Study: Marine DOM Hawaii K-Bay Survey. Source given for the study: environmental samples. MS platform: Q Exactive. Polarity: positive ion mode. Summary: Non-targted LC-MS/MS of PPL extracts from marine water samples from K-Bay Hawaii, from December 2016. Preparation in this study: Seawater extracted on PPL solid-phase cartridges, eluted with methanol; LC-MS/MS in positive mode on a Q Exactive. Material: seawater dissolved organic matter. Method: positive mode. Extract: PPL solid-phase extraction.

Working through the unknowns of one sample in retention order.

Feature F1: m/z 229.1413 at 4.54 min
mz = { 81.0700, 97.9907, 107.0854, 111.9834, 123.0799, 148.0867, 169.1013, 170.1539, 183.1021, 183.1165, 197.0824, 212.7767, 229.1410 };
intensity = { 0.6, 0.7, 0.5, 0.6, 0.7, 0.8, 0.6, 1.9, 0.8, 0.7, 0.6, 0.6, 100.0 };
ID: Best ion formula, uncertain: C10H22NaO4+. Another ion of the same compound would help confirm this.

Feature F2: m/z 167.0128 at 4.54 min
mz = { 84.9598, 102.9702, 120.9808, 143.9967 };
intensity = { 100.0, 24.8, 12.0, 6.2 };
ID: Likely inorganic or metal-containing ion.

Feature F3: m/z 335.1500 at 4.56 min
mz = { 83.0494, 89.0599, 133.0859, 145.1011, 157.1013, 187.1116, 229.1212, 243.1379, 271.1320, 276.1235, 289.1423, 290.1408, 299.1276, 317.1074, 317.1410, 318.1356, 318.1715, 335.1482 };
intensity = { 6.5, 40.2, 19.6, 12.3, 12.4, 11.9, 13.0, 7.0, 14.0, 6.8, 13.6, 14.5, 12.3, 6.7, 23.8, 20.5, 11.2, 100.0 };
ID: Precursor loses H2O to 317.1410. Best ion formula, uncertain: C18H23O6+.

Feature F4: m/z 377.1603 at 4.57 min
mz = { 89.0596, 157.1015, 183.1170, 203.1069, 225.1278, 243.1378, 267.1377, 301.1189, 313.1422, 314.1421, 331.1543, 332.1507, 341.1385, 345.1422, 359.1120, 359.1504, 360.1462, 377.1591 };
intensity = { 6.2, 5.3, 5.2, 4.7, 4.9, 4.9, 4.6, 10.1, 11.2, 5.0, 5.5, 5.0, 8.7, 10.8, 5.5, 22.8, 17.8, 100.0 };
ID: Precursor loses H2O to 359.1504, 2 H2O to 341.1385, CH2O2 to 331.1543. [M+H]+ of C20H24O7; a weak lead is Ailanthone, C=C1C(O)C2(O)OCC34C(CC5C(C)=CC(=O)C(O)C5(C)C23)OC(=O)CC14 or something close to it. A better scan would help confirm this.
Chance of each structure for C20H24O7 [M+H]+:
- 0.35 Ailanthone, C=C1C(O)C2(O)OCC34C(CC5C(C)=CC(=O)C(O)C5(C)C23)OC(=O)CC14
- 0.06 Shinjudilactone, CC1=CC(=O)C(O)C2(C)C1CC1OC(=O)CC3C(C)C4(O)C(=O)OCC13C42
- 0.59 something else

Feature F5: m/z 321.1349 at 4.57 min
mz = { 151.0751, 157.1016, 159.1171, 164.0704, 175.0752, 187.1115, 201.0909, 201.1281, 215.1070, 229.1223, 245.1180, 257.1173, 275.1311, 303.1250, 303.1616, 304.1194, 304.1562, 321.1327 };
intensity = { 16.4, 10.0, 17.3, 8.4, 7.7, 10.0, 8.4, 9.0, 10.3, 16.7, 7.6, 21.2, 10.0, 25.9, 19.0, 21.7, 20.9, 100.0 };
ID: Precursor loses H2O to 303.1250. Fragments with one fitting formula: 159.1171 C12H15+, 157.1016 C12H13+. Formula: undetermined. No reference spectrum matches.

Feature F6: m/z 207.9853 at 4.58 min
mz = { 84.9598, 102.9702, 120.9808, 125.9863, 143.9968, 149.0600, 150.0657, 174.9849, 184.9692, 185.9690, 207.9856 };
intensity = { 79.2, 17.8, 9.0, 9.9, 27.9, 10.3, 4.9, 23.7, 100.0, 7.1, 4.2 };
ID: Likely inorganic or metal-containing ion.

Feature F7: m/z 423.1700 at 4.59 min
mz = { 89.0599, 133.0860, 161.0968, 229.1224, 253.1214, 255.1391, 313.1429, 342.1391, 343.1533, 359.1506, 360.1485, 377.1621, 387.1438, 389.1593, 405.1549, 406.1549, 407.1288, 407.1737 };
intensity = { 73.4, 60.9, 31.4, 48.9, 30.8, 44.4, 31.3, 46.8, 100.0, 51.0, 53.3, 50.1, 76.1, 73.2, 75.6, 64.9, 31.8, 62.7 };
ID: Fragments with one fitting formula: 133.0860 C6H13O3+, 89.0599 C4H9O2+. Formula: undetermined. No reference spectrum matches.

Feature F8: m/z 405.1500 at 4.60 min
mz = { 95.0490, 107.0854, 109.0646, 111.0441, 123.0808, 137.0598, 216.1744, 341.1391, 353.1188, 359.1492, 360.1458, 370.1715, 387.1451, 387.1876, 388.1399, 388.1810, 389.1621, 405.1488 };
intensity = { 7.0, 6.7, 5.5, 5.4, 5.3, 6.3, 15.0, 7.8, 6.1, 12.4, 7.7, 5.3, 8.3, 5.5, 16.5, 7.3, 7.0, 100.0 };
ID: Fragments with one fitting formula: 123.0808 C8H11O+, 111.0441 C6H7O2+, 107.0854 C8H11+. Formula: undetermined. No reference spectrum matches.

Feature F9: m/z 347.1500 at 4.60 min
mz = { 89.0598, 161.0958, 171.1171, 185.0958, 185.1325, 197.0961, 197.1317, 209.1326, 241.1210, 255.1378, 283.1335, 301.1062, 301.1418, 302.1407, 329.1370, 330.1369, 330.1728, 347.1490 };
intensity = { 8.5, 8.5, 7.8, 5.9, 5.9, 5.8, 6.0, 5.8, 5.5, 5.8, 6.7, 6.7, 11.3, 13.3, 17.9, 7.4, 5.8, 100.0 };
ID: Precursor loses CH2O2 + H2O to 283.1335. Fragments with one fitting formula: 171.1171 C13H15+, 89.0598 C4H9O2+. Formula: undetermined. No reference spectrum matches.

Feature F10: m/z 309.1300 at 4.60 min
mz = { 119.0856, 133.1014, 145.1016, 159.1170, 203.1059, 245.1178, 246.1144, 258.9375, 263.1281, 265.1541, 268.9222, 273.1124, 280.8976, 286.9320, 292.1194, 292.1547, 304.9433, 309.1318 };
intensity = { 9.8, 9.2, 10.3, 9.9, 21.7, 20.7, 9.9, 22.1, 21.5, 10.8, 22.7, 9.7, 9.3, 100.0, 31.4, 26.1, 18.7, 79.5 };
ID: Fragments with one fitting formula: 159.1170 C12H15+, 145.1016 C11H13+, 119.0856 C9H11+. Formula: undetermined. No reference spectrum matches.

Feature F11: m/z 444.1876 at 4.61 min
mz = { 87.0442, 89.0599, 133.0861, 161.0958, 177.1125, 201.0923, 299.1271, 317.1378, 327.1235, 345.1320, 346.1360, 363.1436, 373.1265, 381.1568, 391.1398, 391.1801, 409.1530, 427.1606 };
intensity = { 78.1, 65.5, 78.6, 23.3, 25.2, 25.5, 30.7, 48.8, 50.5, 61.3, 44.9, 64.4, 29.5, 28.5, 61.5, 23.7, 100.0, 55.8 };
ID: Precursor loses NH3 to 427.1606. Best ion formula, uncertain: C20H30NO10+. A better scan would help confirm this.

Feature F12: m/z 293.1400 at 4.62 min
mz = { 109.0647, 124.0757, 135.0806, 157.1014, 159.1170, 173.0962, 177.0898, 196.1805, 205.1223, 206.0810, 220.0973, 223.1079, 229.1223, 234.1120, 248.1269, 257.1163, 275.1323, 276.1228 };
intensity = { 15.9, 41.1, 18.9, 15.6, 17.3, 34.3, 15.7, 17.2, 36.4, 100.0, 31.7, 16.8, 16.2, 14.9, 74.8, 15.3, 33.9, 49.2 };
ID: Fragments with one fitting formula: 159.1170 C12H15+, 135.0806 C9H11O+, 124.0757 C7H10NO+. Formula: undetermined. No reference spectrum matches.

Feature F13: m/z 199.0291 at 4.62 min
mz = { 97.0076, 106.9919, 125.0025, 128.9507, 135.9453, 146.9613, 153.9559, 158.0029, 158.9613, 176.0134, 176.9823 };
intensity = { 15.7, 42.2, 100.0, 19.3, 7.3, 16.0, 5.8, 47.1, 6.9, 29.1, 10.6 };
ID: Likely inorganic or metal-containing ion. A better scan would help confirm this.

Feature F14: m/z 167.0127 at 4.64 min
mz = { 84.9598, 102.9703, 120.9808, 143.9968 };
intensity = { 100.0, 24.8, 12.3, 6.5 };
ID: Likely inorganic or metal-containing ion.

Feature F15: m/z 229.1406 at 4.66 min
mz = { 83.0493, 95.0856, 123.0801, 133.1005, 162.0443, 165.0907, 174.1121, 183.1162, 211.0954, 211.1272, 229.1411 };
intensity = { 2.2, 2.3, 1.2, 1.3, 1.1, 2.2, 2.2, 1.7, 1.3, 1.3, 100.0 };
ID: The ion is C10H22NaO4+. Another ion of the same compound would help confirm this.

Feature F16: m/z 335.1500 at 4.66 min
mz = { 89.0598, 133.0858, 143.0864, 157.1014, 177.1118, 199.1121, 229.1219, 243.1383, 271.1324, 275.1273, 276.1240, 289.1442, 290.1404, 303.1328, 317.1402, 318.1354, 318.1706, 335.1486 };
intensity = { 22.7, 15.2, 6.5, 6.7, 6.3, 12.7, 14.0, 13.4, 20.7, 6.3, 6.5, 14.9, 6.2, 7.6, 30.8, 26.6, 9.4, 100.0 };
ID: Precursor loses H2O to 317.1402, CH2O2 to 289.1442. Best ion formula, uncertain: C18H23O6+.

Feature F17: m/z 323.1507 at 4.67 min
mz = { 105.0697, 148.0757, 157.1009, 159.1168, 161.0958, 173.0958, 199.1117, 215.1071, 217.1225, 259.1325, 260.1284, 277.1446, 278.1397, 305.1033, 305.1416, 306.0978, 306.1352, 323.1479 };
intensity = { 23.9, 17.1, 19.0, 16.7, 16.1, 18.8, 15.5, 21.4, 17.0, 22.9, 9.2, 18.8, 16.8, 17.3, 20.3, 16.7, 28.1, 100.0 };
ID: Reads as calcium adduct ion (CaC14H28O4Na+).

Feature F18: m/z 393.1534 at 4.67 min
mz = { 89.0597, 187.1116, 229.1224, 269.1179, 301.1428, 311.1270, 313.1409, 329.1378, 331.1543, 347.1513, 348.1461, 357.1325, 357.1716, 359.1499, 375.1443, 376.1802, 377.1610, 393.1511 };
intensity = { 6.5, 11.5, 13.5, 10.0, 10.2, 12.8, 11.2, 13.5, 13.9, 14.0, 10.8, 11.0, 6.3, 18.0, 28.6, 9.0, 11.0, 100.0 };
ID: Precursor loses H2O to 375.1443, 2 H2O to 357.1325, CH2O2 + H2O to 329.1378. Fragments with one fitting formula: 89.0597 C4H9O2+. Formula: undetermined. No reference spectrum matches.

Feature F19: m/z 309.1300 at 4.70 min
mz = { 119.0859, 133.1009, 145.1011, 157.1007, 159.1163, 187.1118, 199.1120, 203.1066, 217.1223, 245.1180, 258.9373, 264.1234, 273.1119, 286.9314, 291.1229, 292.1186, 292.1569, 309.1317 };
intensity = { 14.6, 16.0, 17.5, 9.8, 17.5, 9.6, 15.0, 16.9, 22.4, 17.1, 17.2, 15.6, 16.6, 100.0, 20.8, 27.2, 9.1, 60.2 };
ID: Fragments with one fitting formula: 159.1163 C12H15+, 145.1011 C11H13+, 133.1009 C10H13+. Formula: undetermined. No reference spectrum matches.

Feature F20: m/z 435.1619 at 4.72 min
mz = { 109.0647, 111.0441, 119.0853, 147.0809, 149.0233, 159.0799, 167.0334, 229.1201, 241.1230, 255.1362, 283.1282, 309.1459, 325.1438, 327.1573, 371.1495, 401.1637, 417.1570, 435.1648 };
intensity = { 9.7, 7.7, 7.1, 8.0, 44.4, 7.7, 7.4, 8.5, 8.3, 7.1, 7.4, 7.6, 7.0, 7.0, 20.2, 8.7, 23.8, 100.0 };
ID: Best ion formula, uncertain: C20H28NaO9+.

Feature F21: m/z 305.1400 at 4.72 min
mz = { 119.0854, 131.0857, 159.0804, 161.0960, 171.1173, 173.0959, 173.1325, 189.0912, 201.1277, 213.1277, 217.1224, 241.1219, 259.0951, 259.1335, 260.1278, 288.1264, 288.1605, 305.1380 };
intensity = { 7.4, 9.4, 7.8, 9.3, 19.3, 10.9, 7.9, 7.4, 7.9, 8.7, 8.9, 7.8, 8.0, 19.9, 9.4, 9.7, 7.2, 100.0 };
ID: Fragments with one fitting formula: 173.1325 C13H17+, 171.1173 C13H15+, 131.0857 C10H11+. Formula: undetermined. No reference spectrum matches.

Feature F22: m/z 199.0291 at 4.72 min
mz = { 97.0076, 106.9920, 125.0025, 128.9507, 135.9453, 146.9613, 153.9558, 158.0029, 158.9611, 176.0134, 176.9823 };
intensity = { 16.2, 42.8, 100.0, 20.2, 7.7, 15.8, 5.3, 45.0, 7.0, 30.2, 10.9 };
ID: Likely inorganic or metal-containing ion. A better scan would help confirm this.

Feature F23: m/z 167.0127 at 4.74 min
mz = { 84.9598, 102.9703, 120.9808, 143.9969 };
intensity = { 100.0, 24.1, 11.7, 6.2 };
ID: Likely inorganic or metal-containing ion.

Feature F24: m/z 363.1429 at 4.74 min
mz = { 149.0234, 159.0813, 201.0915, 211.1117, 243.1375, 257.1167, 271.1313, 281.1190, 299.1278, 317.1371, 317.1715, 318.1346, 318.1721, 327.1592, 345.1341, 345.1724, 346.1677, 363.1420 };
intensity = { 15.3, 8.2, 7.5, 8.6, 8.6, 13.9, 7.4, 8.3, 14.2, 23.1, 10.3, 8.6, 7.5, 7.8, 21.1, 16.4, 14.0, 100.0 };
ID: Precursor loses H2O to 345.1341, CH2O2 to 317.1371, CH2O2 + H2O to 299.1278, C6H10O5 to 201.0915. Ion C19H23O7+, likely [M+H]+ of C19H22O7; structure open.
Chance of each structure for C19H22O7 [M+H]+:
- 0.07 Nagilactone C, CC(C)c1oc(=O)cc2c1C(O)C1OC(=O)C3(C)C(O)C4OC4C2(C)C13
- 0.05 Diosbulbin C, CC12CC(c3ccoc3)OC13CC(OC3=O)C1C(C(=O)O)CC(O)CC12
- 0.88 something else

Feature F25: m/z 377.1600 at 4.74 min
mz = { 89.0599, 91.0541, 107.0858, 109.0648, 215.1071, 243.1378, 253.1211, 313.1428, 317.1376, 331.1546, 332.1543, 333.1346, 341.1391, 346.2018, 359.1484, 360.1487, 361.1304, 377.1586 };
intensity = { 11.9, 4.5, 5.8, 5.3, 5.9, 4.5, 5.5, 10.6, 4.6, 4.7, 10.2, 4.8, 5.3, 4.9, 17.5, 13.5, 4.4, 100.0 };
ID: Precursor loses 2 H2O to 341.1391, CH2O2 to 331.1546, C6H10O5 to 215.1071. Best ion formula, uncertain: C20H25O7+.
Chance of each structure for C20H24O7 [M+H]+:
- 0.05 Shinjudilactone, CC1=CC(=O)C(O)C2(C)C1CC1OC(=O)CC3C(C)C4(O)C(=O)OCC13C42
- 0.05 Abyssomicin T, CC1CC(C)C(O)=C2C(=O)OC34CC(C)(O)C5(C)OC23C(CC42OC52)C1=O
- 0.90 something else
